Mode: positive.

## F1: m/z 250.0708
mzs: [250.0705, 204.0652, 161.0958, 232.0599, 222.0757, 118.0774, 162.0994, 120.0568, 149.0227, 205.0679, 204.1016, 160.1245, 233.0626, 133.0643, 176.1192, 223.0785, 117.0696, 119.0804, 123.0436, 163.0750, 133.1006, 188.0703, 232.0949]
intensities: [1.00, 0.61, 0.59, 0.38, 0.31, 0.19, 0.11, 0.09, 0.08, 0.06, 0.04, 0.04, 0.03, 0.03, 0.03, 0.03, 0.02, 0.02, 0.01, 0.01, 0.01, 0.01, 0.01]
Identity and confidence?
Ion C12H12NO5+, likely [M+H]+ of C12H11NO5; structure open. Retention time: 156 s.
Annotated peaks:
- m/z 118.0774 C9H10+•
- m/z 120.0568 C8H8O+•
- m/z 133.0643 C9H9O+
- m/z 149.0227 C8H5O3+
- m/z 204.0652 C11H10NO3+ (loss of CH2O2)
- m/z 222.0757 C11H12NO4+ (loss of CO)
- m/z 232.0599 C12H10NO4+ (loss of H2O)
- m/z 250.0705 C12H12NO5+ (precursor)

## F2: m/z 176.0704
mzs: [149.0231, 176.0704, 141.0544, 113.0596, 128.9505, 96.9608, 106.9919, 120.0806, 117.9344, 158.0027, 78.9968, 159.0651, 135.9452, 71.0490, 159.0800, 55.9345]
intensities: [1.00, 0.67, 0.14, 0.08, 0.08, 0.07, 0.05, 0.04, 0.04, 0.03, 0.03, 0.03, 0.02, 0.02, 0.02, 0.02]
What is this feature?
Best ion formula, uncertain: C10H10NO2+. Much of the strong signal is not assigned to this ion. Retention time: 160 s.

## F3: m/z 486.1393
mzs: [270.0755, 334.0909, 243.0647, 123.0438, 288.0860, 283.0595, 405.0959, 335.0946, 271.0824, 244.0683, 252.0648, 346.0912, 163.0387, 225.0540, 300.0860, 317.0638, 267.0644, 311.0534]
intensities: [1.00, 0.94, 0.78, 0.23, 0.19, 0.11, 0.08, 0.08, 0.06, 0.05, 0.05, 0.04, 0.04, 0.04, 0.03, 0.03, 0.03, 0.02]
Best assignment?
Ion C24H24NO10+, likely [M+H]+ of C24H23NO10; structure open. Retention time: 158 s.
Annotated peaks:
- m/z 123.0438 C7H7O2+
- m/z 243.0647 C14H11O4+
- m/z 252.0648 C15H10NO3+
- m/z 270.0755 C15H12NO4+
- m/z 271.0824 C12H15O7+
- m/z 283.0595 C16H11O5+
- m/z 288.0860 C15H14NO5+
- m/z 334.0909 C16H16NO7+
- m/z 405.0959 C23H17O7+ (loss of CH7NO3)

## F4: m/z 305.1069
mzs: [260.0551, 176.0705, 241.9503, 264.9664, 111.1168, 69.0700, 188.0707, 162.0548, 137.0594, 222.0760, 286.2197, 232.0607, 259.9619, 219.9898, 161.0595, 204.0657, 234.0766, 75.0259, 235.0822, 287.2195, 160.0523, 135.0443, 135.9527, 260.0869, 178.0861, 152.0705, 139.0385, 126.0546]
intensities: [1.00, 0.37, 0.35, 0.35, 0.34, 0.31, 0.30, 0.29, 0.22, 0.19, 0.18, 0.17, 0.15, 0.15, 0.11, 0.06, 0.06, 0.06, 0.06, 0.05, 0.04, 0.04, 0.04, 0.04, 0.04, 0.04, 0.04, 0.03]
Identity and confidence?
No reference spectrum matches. No formula scored well. Low-mass fragments fit 111.1168 C8H15+, 69.0700 C5H9+. Retention time: 157 s.

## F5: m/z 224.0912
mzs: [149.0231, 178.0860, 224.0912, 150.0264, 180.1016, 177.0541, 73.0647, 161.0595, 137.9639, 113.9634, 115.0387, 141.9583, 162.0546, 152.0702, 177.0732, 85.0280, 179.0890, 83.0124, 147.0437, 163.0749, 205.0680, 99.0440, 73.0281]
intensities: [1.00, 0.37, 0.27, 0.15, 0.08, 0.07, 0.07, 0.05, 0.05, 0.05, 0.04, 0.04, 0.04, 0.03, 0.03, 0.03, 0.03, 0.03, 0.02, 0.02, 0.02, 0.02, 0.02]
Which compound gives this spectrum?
Ion C11H14NO4+, likely [M+H]+ of C11H13NO4; structure open. Retention time: 157 s.
Annotated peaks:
- m/z 73.0647 C4H9O+
- m/z 115.0387 C5H7O3+
- m/z 149.0231 C8H5O3+ (loss of C3H9NO)
- m/z 161.0595 C10H9O2+ (loss of CH5NO2)
- m/z 177.0541 C10H9O3+ (loss of CH5NO)
- m/z 178.0860 C10H12NO2+ (loss of CH2O2)
- m/z 180.1016 C10H14NO2+ (loss of CO2)
- m/z 224.0912 C11H14NO4+ (precursor)

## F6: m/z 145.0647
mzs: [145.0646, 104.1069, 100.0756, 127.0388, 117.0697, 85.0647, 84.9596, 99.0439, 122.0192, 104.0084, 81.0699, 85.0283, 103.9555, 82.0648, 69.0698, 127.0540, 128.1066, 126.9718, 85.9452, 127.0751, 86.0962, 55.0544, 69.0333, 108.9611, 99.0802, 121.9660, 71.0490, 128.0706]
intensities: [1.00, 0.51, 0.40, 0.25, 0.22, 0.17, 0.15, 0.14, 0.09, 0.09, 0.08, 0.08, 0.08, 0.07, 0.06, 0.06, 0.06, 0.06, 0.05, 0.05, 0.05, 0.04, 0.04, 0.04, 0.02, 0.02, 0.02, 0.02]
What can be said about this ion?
Best ion formula, uncertain: C10H9O+. Another ion of the same compound would help confirm this. Retention time: 156 s.

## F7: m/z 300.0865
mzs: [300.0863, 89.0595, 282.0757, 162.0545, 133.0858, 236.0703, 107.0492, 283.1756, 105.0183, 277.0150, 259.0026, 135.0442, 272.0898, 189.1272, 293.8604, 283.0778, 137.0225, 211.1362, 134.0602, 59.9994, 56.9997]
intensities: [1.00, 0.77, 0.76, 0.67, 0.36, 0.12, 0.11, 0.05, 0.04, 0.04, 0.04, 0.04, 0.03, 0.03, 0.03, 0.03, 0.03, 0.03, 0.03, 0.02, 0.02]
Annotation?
Ion C16H14NO5+, likely [M+H]+ of C16H13NO5; structure open. Retention time: 157 s.
Annotated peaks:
- m/z 105.0183 C3H5O4+
- m/z 107.0492 C7H7O+
- m/z 135.0442 C8H7O2+
- m/z 162.0545 C9H8NO2+
- m/z 236.0703 C15H10NO2+ (loss of CH2O2 + H2O)
- m/z 272.0898 C15H14NO4+ (loss of CO)
- m/z 282.0757 C16H12NO4+ (loss of H2O)
- m/z 300.0863 C16H14NO5+ (precursor)

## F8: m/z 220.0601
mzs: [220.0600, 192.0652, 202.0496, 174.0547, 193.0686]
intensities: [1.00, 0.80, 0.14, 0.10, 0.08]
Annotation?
[M+H]+ of C11H9NO4; best candidate, uncertain: 4-hydroxy-8-methoxyquinoline-2-carboxylic acid, COc1cccc2c(O)cc(C(=O)O)nc12. Likely class: Quinolines and derivatives. Retention time: 156 s.
Annotated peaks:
- m/z 174.0547 C10H8NO2+ (loss of CH2O2)
- m/z 192.0652 C10H10NO3+ (loss of CO)
- m/z 202.0496 C11H8NO3+ (loss of H2O)
- m/z 220.0600 C11H10NO4+ (precursor)
Ranked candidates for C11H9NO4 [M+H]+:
- 4-hydroxy-8-methoxyquinoline-2-carboxylic acid, COc1cccc2c(O)cc(C(=O)O)nc12, p=0.54
- none of these, p=0.46

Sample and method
Listed for the study as a whole: Bacteria, Fungi
Acquired on: Q Exactive Plus
Sample: method: reverse phase LC-MS/MS, Q Exactive Plus; material: wood shavings extract; extract: 50% methanol soak
Data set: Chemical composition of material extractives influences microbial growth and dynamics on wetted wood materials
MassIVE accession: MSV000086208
